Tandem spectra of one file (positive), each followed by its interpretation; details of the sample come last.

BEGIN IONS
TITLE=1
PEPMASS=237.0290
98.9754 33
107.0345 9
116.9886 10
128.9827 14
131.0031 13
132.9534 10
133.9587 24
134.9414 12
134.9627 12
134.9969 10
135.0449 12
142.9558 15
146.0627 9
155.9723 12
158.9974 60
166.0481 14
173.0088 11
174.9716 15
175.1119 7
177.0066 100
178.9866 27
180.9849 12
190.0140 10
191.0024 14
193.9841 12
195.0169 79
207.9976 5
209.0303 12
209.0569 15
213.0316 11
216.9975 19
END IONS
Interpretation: Mass differences fit C2H2O to 195.0169, C2H4O2 to 177.0066. No confident formula. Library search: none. Eluted at 1.0 min.

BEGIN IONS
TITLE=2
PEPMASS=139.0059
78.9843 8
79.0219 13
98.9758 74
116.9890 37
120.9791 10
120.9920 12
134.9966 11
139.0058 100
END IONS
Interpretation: Best ion formula, uncertain: C3H7O4S+. This scan alone may not settle the call. Eluted at 1.2 min.

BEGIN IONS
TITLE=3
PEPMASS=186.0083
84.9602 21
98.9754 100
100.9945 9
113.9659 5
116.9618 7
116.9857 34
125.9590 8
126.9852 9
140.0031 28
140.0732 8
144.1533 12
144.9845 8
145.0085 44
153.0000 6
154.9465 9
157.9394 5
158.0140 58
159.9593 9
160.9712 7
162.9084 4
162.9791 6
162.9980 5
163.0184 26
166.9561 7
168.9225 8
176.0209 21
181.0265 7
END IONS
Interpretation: Probably not a sample metabolite as such: calcium adduct ion, CaC6H7N2ONa+. (p = 0.91). Eluted at 1.4 min.

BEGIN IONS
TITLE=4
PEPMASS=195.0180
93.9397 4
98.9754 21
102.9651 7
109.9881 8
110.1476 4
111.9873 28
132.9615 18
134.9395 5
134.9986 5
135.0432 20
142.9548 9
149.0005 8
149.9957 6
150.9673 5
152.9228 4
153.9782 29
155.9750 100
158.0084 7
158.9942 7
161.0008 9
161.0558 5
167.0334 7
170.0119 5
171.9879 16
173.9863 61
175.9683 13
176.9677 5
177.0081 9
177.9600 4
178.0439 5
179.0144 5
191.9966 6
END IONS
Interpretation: Reads as inorganic or metal-containing ion. (p = 0.80). Eluted at 1.7 min.

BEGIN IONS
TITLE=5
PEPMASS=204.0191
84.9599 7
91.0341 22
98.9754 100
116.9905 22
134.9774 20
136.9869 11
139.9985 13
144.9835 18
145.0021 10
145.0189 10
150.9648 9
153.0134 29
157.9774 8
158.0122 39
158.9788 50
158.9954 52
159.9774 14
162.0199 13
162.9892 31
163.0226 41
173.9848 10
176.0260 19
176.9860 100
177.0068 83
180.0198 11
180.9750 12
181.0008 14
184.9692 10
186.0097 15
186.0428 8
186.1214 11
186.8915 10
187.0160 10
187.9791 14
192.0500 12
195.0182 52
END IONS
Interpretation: Mass differences fit HCN to 177.0068, CH2O2 to 158.0122. No confident formula. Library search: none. Eluted at 1.7 min.

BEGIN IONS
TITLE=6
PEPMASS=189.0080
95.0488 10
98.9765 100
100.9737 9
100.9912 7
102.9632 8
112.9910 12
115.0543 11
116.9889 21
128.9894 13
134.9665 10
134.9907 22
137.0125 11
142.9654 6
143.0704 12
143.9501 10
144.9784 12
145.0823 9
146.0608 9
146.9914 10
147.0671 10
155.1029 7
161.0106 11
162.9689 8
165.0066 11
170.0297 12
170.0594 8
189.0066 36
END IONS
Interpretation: No confident formula. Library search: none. Eluted at 2.2 min.

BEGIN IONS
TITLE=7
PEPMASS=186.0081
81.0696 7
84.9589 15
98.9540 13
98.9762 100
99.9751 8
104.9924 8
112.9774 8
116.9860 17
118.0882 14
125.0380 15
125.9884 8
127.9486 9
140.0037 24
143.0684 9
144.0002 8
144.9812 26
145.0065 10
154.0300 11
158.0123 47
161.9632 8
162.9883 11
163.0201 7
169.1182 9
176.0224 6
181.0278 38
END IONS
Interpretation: Probably not a sample metabolite as such: calcium adduct ion, CaC6H7N2ONa+. (p = 0.91). Eluted at 2.3 min.

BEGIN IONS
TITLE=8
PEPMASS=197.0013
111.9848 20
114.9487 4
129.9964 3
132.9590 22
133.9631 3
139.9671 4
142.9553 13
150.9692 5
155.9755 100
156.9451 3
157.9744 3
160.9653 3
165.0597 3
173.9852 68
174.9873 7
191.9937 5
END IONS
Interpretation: Reads as inorganic or metal-containing ion. (p = 0.80). Eluted at 3.1 min.

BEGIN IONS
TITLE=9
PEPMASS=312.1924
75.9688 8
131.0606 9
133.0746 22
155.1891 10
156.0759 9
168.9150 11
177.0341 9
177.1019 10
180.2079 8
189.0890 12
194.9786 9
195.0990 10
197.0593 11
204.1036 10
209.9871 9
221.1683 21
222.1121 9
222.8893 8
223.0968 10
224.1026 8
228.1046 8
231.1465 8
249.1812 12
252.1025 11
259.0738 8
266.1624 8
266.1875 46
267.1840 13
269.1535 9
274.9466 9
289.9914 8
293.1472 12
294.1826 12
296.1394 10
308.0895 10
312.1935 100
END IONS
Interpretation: Mass differences fit H2O to 294.1826, CH2O2 to 266.1875. No confident formula. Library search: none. Eluted at 3.7 min.

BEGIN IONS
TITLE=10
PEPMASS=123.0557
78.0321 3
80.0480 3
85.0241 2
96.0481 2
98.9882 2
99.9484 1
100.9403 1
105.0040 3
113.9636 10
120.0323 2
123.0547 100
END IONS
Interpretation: Best ion formula, uncertain: C6H7N2O+. Eluted at 3.8 min.

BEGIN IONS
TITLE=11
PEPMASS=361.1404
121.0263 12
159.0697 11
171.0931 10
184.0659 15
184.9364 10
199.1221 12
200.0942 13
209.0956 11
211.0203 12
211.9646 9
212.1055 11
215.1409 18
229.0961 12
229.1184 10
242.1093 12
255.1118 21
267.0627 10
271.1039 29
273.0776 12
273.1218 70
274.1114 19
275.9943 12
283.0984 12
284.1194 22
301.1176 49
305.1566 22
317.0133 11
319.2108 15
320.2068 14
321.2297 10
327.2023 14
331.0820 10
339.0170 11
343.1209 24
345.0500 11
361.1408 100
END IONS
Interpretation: Best ion formula, uncertain: C18H21N2O6+. This scan alone may not settle the call. Eluted at 4.3 min.

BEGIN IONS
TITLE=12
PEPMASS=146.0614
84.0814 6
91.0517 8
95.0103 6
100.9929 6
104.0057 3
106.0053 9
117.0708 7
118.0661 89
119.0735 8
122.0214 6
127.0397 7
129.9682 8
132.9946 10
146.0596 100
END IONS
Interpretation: Mass differences fit CO to 118.0661. No confident formula. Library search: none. Eluted at 4.5 min.

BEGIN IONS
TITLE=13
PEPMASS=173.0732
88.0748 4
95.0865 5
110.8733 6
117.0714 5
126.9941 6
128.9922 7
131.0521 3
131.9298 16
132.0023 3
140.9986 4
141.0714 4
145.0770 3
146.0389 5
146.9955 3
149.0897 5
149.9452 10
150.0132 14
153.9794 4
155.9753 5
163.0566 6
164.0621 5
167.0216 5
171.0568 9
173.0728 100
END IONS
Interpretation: Mass differences fit CO to 145.0770. No confident formula. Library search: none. Eluted at 4.6 min.

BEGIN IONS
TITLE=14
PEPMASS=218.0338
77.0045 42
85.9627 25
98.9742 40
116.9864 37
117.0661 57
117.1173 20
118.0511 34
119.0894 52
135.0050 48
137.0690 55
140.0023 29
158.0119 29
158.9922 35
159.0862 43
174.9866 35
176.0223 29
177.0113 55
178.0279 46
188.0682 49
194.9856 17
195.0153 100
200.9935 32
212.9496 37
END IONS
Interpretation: Mass differences fit C2H2O to 176.0223, C2H4O2 to 158.0119. No confident formula. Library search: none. Eluted at 4.6 min.

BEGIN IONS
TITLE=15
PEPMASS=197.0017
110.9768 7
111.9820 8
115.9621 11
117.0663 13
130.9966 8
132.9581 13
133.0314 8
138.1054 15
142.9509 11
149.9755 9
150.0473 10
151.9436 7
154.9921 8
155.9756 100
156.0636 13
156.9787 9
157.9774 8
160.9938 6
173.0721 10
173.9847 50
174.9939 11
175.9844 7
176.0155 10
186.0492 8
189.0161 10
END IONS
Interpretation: Reads as inorganic or metal-containing ion. This scan alone may not settle the call. (p = 0.78). Eluted at 4.7 min.

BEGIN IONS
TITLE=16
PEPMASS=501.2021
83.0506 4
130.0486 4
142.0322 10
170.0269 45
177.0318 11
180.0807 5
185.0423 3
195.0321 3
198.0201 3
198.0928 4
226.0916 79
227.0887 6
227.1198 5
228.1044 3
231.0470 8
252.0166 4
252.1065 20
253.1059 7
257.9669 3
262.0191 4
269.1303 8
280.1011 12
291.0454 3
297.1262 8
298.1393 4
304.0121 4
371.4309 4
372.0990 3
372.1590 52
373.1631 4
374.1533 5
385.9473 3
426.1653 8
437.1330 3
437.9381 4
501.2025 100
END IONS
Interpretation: Likely formula C21H32N4O8S ([M+H]+, ion C21H33N4O8S+). (p = 0.83). Eluted at 4.9 min.
Peaks: 130.0486 C5H8NO3+ | 142.0322 C6H8NOS+ | 170.0269 C7H8NO2S+ | 185.0423 C12H9S+ | 226.0916 C7H16NO7+ | 227.0887 C15H15S+ | 227.1198 C11H19N2OS+ | 228.1044 C11H18NO2S+ | 231.0470 C13H11O2S+ | 252.0166 C7H10NO7S+ | 252.1065 C9H18NO7+ | 298.1393 C13H20N3O5+ | 304.0121 C10H10NO8S+ loss of C11H23N3 | 372.0990 C18H18N3O4S+ loss of C3H15NO4 | 372.1590 C16H26N3O5S+ loss of C5H7NO3 | 426.1653 C19H28N3O6S+ loss of C2H5NO2 | 501.2025 C21H33N4O8S+ (precursor)

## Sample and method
Sample origin: Mus musculus
Instrument: Bruker impact HD (Q-TOF)
Study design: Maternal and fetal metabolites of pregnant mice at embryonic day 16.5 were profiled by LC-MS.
Time: embryonic day 16.5
Title: Maternal and fetal metabolites GF/SPF E16.5 (mouse)
